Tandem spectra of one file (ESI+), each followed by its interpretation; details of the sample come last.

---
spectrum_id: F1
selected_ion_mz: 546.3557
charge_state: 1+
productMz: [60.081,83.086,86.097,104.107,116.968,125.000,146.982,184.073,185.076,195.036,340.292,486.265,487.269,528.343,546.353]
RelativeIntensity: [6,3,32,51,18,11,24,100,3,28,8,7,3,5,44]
A weak lead: LPC 20:3, C28H52NO7P, [M+H]+. tR 3.8 min.
Peaks: 546.353 = precursor; 184.073 = C5H15NO4P+; 125.000 = C2H6O4P+; 104.107 = C5H14NO+; 86.097 = C5H12N+; 60.081 = C3H10N+

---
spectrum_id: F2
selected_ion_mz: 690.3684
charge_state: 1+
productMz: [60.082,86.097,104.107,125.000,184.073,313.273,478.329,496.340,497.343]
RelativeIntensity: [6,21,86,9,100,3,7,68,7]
By mass alone: 104.107 C5H14NO+, 86.097 C5H12N+. Possible markers: 104.107 (choline). tR 4.0 min.

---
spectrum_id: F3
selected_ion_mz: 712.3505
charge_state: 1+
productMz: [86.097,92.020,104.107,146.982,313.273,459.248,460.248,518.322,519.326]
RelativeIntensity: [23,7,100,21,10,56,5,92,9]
By mass alone: 104.107 C5H14NO+, 86.097 C5H12N+. Possible markers: 104.107 (choline). tR 3.8 min.

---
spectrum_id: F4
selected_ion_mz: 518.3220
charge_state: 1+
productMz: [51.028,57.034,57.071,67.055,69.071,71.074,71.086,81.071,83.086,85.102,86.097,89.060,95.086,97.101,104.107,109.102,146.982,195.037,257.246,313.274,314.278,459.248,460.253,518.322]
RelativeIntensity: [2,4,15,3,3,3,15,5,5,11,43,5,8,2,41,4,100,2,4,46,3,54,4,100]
Probably LPC 16:0, C24H50NO7P, as [M+Na]+. tR 3.8 min.
Peaks: 518.322 = precursor; 146.982 = C2H5NaO4P+; 109.102 = C8H13+; 104.107 = C5H14NO+; 95.086 = C7H11+; 86.097 = C5H12N+; 85.102 = C6H13+; 83.086 = C6H11+; 81.071 = C6H9+; 71.086 = C5H11+; 57.071 = C4H9+; 57.034 = C3H5O+

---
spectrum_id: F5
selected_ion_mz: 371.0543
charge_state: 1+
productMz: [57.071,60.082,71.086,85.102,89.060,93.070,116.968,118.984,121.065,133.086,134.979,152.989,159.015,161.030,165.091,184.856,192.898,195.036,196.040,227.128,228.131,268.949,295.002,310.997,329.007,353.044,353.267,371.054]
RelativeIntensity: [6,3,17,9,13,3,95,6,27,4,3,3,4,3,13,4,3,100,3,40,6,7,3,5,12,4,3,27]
Reads as metal adduct ion. A better scan would help confirm this. tR 3.8 min.

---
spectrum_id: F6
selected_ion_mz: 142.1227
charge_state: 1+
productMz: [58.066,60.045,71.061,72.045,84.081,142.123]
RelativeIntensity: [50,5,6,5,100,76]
C8H16NO+; most likely C8H15NO as [M+H]+. No structure assigned. tR 3.8 min.
Peaks: 142.123 = precursor; 84.081 = C5H10N+; 72.045 = C3H6NO+; 60.045 = C2H6NO+; 58.066 = C3H8N+

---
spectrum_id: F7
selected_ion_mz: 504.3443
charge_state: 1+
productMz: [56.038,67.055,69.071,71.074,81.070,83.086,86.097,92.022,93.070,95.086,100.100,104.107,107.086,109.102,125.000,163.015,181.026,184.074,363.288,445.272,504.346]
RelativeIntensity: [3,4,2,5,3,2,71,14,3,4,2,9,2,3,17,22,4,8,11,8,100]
Best ion formula, uncertain: C26H51NO6P+. Class: Glycerophospholipids. tR 3.8 min.
Peaks: 504.346 = precursor; 445.272 = C23H42O6P+; 184.074 = C5H15NO4P+; 181.026 = C5H10O5P+; 163.015 = C5H8O4P+; 125.000 = C2H6O4P+; 104.107 = C5H14NO+; 95.086 = C7H11+; 93.070 = C7H9+; 86.097 = C5H12N+; 81.070 = C6H9+; 67.055 = C5H7+

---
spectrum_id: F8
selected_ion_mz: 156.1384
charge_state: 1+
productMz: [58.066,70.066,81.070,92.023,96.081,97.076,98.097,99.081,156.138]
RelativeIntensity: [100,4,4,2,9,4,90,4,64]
Tentatively Triacetonamine, CC1(C)CC(=O)CC(C)(C)N1 (C9H17NO, [M+H]+). tR 3.8 min.
Peaks: 156.138 = precursor; 99.081 = C6H11O+; 98.097 = C6H12N+; 96.081 = C6H10N+; 58.066 = C3H8N+
Structure candidates for C9H17NO [M+H]+, most likely first: Triacetonamine, CC1(C)CC(=O)CC(C)(C)N1 (66%); other (34%)

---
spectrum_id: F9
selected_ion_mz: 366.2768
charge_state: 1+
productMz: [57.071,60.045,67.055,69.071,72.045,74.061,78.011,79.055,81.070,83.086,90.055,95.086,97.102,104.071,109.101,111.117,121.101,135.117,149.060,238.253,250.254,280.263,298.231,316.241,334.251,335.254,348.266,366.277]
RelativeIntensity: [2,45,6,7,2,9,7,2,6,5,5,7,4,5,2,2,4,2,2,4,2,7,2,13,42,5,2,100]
Best ion formula, uncertain: C19H41ClNO3+. tR 3.8 min.
Peaks: 366.277 = precursor; 316.241 = C18H35ClNO+; 298.231 = C18H33ClN+; 250.254 = C17H32N+; 238.253 = C16H32N+; 121.101 = C9H13+; 111.117 = C8H15+; 109.101 = C8H13+; 104.071 = C4H10NO2+; 97.102 = C7H13+; 95.086 = C7H11+; 90.055 = C3H8NO2+; 83.086 = C6H11+; 81.070 = C6H9+; 79.055 = C6H7+; 78.011 = C2H5ClN+; 74.061 = C3H8NO+; 72.045 = C3H6NO+; 69.071 = C5H9+; 67.055 = C5H7+; 60.045 = C2H6NO+; 57.071 = C4H9+

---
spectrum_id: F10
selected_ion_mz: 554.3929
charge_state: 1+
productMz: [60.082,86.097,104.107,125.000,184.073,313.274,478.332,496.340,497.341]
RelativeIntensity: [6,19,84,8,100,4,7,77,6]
C26H57N3O7P+; most likely C26H53N2O7P as [M+NH4]+. No structure assigned. tR 3.9 min.
Peaks: 478.332 = C24H49NO6P+; 313.274 = C19H37O3+; 184.073 = C5H15NO4P+; 125.000 = C2H6O4P+; 104.107 = C5H14NO+; 86.097 = C5H12N+; 60.082 = C3H10N+

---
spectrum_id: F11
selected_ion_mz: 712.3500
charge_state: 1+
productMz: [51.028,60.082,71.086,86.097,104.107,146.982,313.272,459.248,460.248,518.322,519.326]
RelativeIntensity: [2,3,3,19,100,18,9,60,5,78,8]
By mass alone: 104.107 C5H14NO+, 86.097 C5H12N+. Possible markers: 104.107 (choline), 86.097 (leucine or isoleucine immonium). tR 4.0 min.

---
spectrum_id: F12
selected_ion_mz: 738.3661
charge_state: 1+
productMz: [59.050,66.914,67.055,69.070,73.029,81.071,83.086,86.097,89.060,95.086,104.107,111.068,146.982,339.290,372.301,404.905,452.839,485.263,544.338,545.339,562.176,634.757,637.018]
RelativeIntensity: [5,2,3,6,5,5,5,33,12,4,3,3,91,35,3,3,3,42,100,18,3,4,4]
By mass alone: 89.060 C4H9O2+, 86.097 C5H12N+, 81.071 C6H9+, 69.070 C5H9+. Possible markers: 86.097 (leucine or isoleucine immonium). tR 3.8 min.

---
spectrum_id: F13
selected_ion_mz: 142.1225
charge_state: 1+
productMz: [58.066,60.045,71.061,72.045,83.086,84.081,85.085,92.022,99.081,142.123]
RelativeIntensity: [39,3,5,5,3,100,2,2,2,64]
C8H16NO+; most likely C8H15NO as [M+H]+. No structure assigned. tR 4.0 min.
Peaks: 142.123 = precursor; 84.081 = C5H10N+; 72.045 = C3H6NO+; 58.066 = C3H8N+

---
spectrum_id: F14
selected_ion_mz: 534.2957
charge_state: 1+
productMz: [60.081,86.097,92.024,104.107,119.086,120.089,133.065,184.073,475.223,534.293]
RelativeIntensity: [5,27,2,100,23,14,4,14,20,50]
Mass differences fit C3H9N to 475.223. By mass alone: 119.086 C9H11+, 104.107 C5H14NO+, 86.097 C5H12N+, 60.081 C3H10N+. Possible markers: 104.107 (choline). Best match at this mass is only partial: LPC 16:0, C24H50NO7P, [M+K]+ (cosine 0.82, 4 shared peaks). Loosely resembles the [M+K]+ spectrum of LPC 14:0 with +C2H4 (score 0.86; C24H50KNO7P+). tR 3.8 min.

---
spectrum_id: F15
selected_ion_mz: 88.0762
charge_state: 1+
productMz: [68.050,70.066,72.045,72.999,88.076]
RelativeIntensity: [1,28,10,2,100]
Composition C4H10NO+; not identified further. tR 3.9 min.
Peaks: 88.076 = precursor; 72.045 = C3H6NO+; 70.066 = C4H8N+
Structure candidates, most likely first: Diethanolamine, OCCNCCO as [M+H-H2O]+ (28%); 1,2-dimethylaziridin-2-ol, CN1CC1(C)O as [M+H]+ (5%); 2-(1-Aziridinyl)ethanol, OCCN1CC1 as [M+H]+ (4%); other (63%)

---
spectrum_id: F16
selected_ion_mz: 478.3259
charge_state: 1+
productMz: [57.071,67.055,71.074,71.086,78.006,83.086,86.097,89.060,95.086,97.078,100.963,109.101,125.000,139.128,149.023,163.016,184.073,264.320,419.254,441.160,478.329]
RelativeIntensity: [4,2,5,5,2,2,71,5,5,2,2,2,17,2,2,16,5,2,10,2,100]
Mass differences fit C3H9N to 419.254. By mass alone: 95.086 C7H11+, 89.060 C4H9O2+, 86.097 C5H12N+, 71.086 C5H11+. tR 4.0 min.

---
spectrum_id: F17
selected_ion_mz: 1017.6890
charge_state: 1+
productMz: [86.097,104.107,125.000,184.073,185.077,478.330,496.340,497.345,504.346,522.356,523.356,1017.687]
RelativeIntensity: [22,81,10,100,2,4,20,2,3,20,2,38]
By mass alone: 104.107 C5H14NO+, 86.097 C5H12N+. Possible markers: 104.107 (choline). tR 4.0 min.

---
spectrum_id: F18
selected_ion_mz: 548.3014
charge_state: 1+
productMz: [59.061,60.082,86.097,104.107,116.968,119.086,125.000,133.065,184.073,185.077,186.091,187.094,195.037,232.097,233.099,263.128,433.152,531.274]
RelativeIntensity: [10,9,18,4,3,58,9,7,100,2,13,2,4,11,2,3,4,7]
By mass alone: 119.086 C9H11+, 86.097 C5H12N+. tR 4.0 min.

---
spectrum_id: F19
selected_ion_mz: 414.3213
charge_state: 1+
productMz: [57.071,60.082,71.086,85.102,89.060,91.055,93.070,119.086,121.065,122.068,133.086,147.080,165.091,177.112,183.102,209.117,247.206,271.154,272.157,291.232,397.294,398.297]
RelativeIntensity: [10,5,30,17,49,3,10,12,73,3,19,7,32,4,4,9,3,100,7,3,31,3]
Composition C23H44NO5+; not identified further. tR 3.8 min.
Peaks: 183.102 = C10H15O3+; 165.091 = C10H13O2+; 147.080 = C10H11O+; 121.065 = C8H9O+; 119.086 = C9H11+; 93.070 = C7H9+; 85.102 = C6H13+; 71.086 = C5H11+; 57.071 = C4H9+

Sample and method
Source: Homo sapiens
Mass spectrometer: Q-Exactive MS
Study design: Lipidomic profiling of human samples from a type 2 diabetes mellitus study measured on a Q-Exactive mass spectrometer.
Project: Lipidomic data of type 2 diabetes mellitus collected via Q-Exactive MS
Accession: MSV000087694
